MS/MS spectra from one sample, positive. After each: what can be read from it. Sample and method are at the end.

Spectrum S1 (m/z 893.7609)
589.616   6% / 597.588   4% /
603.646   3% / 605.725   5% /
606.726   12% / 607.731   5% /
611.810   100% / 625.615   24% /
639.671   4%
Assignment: Tentative composition C56H102NaO6+. This scan alone may not settle the call. Much of the strong signal is not assigned to this ion. tR 1683 s.

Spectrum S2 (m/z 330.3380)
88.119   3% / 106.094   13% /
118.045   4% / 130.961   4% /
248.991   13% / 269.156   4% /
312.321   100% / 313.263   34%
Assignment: Tentative composition C20H44NO2+. Much of the strong signal is not assigned to this ion. tR 1679 s.

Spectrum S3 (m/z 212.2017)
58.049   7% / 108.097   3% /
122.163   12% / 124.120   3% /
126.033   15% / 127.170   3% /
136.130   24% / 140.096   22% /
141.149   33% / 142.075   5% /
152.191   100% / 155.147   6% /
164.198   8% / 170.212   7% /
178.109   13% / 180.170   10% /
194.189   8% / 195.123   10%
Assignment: Tentative composition C13H26NO+. Much of the strong signal is not assigned to this ion. tR 1687 s.

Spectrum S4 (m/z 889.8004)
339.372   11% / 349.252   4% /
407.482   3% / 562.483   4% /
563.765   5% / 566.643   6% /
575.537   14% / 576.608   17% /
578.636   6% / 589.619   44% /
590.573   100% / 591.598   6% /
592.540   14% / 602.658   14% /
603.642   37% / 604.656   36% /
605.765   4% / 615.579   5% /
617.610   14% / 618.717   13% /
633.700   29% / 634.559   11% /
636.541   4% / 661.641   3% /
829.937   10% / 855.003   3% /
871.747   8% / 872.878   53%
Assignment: Tentative composition C55H105N2O6+. Another ion of the same compound would help confirm this. tR 1675 s.

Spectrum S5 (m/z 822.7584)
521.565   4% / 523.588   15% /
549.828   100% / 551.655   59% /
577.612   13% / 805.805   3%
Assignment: Tentative composition C51H100NO6+. Much of the strong signal is not assigned to this ion. tR 1675 s.

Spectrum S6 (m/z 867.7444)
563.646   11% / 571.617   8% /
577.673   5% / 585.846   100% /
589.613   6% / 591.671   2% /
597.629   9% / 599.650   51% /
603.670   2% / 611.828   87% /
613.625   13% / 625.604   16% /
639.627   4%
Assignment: The ion is C54H100NaO6+. This scan alone may not settle the call. Much of the strong signal is not assigned to this ion. tR 1680 s.

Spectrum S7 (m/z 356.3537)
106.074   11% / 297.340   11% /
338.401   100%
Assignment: The ion is C22H46NO2+. Much of the strong signal is not assigned to this ion. tR 1688 s.

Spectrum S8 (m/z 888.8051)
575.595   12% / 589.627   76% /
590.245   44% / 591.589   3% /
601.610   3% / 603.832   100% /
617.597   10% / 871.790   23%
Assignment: Tentative composition C56H106NO6+. Much of the strong signal is not assigned to this ion. tR 1680 s.

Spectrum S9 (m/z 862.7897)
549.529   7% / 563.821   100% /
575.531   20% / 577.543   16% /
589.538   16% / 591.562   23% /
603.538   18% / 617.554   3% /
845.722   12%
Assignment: Tentative composition C54H104NO6+. This scan alone may not settle the call. Much of the strong signal is not assigned to this ion. tR 1677 s.

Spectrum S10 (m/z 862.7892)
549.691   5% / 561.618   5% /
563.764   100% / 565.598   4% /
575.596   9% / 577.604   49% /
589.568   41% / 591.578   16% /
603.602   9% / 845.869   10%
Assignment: The ion is C54H104NO6+. This scan alone may not settle the call. tR 1686 s.

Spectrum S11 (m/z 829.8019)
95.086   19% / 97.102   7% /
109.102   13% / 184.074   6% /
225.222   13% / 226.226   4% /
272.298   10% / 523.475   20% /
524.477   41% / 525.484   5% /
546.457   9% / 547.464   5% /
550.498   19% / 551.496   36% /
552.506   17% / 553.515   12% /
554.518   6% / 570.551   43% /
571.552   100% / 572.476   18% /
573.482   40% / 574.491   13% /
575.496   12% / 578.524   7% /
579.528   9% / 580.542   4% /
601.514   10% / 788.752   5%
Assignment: Low-mass fragments fit 109.102 C8H13+, 97.102 C7H13+, 95.086 C7H11+. tR 1674 s.

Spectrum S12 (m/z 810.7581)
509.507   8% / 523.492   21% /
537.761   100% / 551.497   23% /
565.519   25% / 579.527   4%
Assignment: Tentative composition C50H100NO6+. This scan alone may not settle the call. Much of the strong signal is not assigned to this ion. tR 1678 s.

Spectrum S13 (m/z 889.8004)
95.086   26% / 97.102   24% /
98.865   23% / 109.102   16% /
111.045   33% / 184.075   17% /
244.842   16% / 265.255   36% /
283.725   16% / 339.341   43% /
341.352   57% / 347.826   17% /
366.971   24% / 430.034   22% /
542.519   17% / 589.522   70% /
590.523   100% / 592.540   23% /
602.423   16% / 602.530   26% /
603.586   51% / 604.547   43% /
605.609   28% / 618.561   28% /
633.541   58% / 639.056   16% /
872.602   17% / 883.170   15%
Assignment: Tentative composition C55H105N2O6+. Another ion of the same compound would help confirm this. tR 1675 s.

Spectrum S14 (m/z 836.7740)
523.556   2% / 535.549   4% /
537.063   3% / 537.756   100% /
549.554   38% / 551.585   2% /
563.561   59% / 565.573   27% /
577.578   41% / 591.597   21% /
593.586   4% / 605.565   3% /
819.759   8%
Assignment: Tentative composition C52H102NO6+. This scan alone may not settle the call. tR 1677 s.

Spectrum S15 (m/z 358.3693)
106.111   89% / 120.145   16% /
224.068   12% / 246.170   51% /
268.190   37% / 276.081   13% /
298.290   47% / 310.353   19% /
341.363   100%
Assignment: Tentative composition C22H48NO2+. Much of the strong signal is not assigned to this ion. tR 1674 s.

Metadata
Organism: Homo sapiens
Mass spectrometer: LTQ Orbitrap Velos
Study design: Lipidomics of human HEK293T cells to see how SARS-CoV-2 changes host lipids. Cells were either infected with SARS-CoV-2 or mock-infected, or transfected with individual viral proteins or an empty vector control.
Material: cells
Time: 48 h
Strain: HEK293T
Treatment: viral protein orf10 plasmid
Title: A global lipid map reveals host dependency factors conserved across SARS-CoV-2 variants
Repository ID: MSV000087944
